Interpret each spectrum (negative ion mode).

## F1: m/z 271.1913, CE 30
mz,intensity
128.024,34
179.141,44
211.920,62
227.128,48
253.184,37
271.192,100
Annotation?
Tentative composition C15H27O4-. The spectrum may be mixed. Retention time: 18.5 min.

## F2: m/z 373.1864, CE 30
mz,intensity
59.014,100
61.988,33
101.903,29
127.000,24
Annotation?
Tentative composition C18H29O8-. Retention time: 18.5 min.
Assigned peaks: 59.014 C2H3O2-

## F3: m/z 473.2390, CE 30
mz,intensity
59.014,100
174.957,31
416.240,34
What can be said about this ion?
Tentative composition C23H37O10-. Another ion of the same compound would help confirm this. The spectrum may be mixed. Retention time: 18.5 min.
Assigned peaks: 59.014 C2H3O2-

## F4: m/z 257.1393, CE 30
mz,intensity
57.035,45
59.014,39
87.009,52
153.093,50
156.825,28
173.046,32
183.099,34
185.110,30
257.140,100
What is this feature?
Tentative composition C13H21O5-. The spectrum may be mixed. Retention time: 18.5 min.
Structure candidates for C13H22O5 [M-H]-, most likely first: 10% 2-(2,3-dihydroxypropanoyl)-3,7-dimethyloct-6-enoic acid, CC(C)=CCCC(C)C(C(=O)O)C(=O)C(O)CO | 90% none of these
Assigned peaks: 257.140 precursor | 173.046 C7H9O5- (loss of C6H12) | 87.009 C3H3O3- | 59.014 C2H3O2- | 57.035 C3H5O-

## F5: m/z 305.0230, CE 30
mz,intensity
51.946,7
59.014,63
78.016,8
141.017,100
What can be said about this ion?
Probably not a sample metabolite as such: salt cluster ion, C8H12O8Na3-. The spectrum may be mixed. Retention time: 18.5 min.

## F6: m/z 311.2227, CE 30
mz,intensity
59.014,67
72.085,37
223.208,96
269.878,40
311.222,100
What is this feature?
Ion formula C18H31O4-; adduct and structure open. A better scan would help confirm this. The spectrum may be mixed. Retention time: 18.5 min.

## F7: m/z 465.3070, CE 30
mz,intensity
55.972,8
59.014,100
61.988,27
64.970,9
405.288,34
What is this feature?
Formula candidates: C24H41N4O5- (78% of fragment height). Retention time: 18.5 min.

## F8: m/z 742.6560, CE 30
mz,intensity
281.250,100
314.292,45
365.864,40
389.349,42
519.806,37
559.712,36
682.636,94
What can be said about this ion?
Tentative composition C44H88NO7-. Retention time: 18.5 min.

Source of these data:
Organism or sample type: Caenorhabditis elegans
Instrument: Thermo Orbitrap ID-X Tribrid
Medium: NGM plates with OP50, 51 mM NaCl
Material: whole worms (day 1 adults)
Method: negative mode lipidomics, C18
Genotype: osm-8(dr170) mutant
Time: day 1 adult
Sample metadata: sample source: C.Elegans tissue
Data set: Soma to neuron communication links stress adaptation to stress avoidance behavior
